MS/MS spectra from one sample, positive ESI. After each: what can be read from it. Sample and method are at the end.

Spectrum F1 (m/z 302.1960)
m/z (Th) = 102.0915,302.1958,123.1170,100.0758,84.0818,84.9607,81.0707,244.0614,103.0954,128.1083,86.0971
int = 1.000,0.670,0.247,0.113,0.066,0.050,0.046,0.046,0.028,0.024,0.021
label = C5H12NO+,C15H28NO5+ (precursor),C9H15+,C5H10NO+,C5H10N+,-,C6H9+,-,-,-,-
What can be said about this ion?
[M+H]+ of C15H27NO5; best candidate, uncertain: CC1(C)CC(OC(=O)CCC(=O)O)CC(C)(C)N1CCO. RT 0.7 min.
Possible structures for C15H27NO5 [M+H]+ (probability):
- CC1(C)CC(OC(=O)CCC(=O)O)CC(C)(C)N1CCO 0.64
- CC1(C)CC(O)CC(C)(C)N1CCOC(=O)CCC(=O)O 0.05
- CCON1C(C)(C)CC(OC(=O)CCC(=O)O)CC1(C)C 0.04
- CC(O)N1C(C)(C)CC(OC(=O)CCC(=O)O)CC1(C)C 0.03
- not listed 0.24

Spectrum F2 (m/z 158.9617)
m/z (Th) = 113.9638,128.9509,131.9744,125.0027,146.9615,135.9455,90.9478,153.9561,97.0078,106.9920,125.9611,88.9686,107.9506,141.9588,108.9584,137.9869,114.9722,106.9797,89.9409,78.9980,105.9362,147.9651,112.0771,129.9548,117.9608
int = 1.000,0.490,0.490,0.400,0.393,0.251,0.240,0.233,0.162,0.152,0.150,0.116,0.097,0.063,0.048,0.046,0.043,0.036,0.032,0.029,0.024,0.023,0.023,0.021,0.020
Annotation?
Likely inorganic or metal-containing ion. RT 0.7 min.

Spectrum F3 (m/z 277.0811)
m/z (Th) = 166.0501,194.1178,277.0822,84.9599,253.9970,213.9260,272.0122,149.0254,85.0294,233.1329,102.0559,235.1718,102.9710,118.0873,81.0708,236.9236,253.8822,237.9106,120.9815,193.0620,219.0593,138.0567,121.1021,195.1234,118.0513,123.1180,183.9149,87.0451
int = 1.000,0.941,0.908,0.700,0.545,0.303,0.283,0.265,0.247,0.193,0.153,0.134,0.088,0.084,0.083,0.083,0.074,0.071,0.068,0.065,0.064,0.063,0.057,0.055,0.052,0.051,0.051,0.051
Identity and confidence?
By mass alone: 118.0873 C5H12NO2+, 102.0559 C4H8NO2+, 87.0451 C4H7O2+, 85.0294 C4H5O2+, 81.0708 C6H9+. No formula scored well. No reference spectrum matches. RT 0.8 min.

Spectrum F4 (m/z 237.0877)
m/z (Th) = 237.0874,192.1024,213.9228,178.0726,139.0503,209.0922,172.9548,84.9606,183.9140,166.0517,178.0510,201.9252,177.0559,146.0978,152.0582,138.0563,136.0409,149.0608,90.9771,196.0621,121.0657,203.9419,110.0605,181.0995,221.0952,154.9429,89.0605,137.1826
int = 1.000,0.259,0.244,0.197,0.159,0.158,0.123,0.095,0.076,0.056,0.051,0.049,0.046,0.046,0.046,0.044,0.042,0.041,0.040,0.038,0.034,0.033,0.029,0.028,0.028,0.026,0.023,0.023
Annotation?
Best ion formula, uncertain: C11H13N2O4+. A better scan would help confirm this. RT 0.7 min.

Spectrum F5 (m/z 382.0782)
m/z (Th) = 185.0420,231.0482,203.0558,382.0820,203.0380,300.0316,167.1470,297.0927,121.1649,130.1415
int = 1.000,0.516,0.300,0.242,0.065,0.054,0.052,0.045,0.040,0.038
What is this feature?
Ranked ion formulas (unconfirmed): C17H20NO5S2+ (77% of fragment height). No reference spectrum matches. RT 0.7 min.

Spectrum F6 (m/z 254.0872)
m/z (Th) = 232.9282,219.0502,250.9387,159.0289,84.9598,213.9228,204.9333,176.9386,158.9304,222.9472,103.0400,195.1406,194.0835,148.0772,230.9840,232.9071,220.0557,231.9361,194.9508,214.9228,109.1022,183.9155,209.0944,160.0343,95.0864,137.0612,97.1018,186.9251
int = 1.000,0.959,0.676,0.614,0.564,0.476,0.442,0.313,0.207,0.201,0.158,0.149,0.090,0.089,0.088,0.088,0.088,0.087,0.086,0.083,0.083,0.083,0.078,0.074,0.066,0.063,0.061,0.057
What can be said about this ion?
Likely formula C8H12O8 ([M+NH4]+, ion C8H16NO8+). Some main peaks are unassigned, so the spectrum may be mixed. RT 0.7 min.

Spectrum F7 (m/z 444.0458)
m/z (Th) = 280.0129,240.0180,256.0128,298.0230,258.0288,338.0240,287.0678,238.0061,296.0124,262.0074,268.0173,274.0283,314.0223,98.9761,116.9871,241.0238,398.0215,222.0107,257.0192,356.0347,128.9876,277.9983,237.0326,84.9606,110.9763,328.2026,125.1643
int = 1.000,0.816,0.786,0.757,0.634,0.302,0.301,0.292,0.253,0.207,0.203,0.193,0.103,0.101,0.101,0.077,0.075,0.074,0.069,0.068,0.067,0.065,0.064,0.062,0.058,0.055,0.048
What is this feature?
Likely metal adduct ion. RT 0.8 min.

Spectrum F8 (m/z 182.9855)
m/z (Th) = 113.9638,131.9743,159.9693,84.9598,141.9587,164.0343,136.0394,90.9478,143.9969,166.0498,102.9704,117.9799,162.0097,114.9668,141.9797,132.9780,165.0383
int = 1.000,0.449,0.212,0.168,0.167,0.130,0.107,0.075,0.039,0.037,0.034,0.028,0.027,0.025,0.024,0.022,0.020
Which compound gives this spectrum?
Likely inorganic or metal-containing ion. RT 0.8 min.

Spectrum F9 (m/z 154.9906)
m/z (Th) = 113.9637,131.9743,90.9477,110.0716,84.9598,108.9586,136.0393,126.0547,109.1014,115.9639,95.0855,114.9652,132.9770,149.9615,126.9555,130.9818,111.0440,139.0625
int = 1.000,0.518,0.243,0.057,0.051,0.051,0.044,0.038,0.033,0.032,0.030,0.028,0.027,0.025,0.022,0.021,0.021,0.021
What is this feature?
Likely inorganic or metal-containing ion. RT 0.8 min.

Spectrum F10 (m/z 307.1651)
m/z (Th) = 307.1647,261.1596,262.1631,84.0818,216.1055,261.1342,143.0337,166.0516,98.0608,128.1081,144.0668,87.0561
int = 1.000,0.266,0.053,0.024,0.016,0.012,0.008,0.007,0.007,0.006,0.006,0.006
label = C16H23N2O4+ (precursor),C15H21N2O2+,-,C5H10N+,-,-,-,-,-,-,-,-
What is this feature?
Best ion formula, uncertain: C16H23N2O4+. A better scan would help confirm this. RT 0.8 min.

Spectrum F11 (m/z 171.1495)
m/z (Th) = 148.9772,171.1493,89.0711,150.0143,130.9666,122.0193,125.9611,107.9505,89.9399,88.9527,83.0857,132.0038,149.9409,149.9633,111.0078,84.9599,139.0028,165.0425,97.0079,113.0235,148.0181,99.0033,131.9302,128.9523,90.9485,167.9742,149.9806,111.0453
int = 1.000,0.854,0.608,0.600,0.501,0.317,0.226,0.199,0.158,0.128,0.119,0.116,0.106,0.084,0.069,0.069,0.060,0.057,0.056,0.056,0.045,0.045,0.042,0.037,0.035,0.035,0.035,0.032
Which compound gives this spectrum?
Best ion formula, uncertain: C9H19N2O+. This spectrum alone may not be enough to confirm it. Some main peaks are unassigned, so the spectrum may be mixed. RT 0.7 min.

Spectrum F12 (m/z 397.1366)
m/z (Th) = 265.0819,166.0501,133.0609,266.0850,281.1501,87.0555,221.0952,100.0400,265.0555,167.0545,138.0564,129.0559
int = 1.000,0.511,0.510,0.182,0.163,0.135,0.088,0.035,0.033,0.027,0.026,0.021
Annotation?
By mass alone: 87.0555 C3H7N2O+. Ranked ion formulas (unconfirmed): C16H21N4O8+ (87% of fragment height). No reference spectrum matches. RT 0.7 min.

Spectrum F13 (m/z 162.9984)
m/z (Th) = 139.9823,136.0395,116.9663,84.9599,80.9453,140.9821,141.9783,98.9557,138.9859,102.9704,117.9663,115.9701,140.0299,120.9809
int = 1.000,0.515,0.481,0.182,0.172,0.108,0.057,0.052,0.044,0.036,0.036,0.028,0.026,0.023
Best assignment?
Likely inorganic or metal-containing ion. RT 0.7 min.

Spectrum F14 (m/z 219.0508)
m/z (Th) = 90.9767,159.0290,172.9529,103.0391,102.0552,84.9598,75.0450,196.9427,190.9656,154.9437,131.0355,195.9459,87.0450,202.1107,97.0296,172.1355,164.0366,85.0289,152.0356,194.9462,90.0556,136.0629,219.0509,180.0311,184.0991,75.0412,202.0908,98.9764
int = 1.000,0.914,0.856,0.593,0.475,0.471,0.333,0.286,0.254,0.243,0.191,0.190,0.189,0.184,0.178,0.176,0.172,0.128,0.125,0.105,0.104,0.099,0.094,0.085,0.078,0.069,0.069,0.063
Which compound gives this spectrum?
Best ion formula, uncertain: C8H11O7+. A better scan would help confirm this. Some main peaks are unassigned, so the spectrum may be mixed. RT 0.7 min.

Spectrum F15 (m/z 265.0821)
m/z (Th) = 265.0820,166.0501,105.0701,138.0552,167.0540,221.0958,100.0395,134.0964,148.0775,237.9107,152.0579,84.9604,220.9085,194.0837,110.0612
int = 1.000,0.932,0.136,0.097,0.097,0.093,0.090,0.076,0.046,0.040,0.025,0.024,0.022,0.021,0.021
label = C12H13N2O5+ (precursor),C8H8NO3+,C8H9+,C7H8NO2+,-,-,C4H6NO2+,C9H12N+,-,-,-,-,-,-,-
Annotation?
Likely formula C12H12N2O5 ([M+H]+, ion C12H13N2O5+). RT 0.7 min.

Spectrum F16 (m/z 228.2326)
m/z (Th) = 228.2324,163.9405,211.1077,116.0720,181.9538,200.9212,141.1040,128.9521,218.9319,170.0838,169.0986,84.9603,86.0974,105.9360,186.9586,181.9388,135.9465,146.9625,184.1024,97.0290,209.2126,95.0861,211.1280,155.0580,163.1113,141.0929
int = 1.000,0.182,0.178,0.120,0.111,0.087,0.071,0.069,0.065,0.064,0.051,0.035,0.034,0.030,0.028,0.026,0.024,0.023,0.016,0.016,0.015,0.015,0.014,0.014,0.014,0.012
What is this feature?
Best ion formula, uncertain: C14H30NO+. A better scan would help confirm this. RT 0.7 min.

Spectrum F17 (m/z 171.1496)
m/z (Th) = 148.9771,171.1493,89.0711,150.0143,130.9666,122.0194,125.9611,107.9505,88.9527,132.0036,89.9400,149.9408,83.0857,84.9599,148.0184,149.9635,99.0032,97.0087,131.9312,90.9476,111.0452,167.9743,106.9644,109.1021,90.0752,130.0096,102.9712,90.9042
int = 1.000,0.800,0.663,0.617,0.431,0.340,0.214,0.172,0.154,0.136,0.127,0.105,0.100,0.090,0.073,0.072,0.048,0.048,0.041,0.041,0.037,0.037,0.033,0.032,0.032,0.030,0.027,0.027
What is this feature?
Best ion formula, uncertain: C9H19N2O+. A better scan would help confirm this. Some main peaks are unassigned, so the spectrum may be mixed. RT 0.8 min.

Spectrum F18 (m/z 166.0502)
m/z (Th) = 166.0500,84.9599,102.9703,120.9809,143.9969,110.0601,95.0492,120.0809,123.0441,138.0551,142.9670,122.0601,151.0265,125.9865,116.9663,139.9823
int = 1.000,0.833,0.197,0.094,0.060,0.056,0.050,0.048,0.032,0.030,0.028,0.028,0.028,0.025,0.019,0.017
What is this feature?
Reads as calcium adduct ion (CaC2H12N3O3+). RT 0.8 min.

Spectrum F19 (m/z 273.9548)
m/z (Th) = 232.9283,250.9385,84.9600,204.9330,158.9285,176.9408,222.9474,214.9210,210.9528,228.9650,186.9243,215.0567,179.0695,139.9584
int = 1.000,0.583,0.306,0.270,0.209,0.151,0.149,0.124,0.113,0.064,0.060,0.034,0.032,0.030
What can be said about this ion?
Likely inorganic or metal-containing ion. RT 0.8 min.

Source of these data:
Species: Zea mays
Mass spectrometer: Q-Exactive
Preparation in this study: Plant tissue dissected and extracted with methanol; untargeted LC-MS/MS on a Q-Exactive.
Material: corn plant tissue
Treatment: untreated control
Extract: methanol
Dataset: Corn-Bacillus Interaction V
Repository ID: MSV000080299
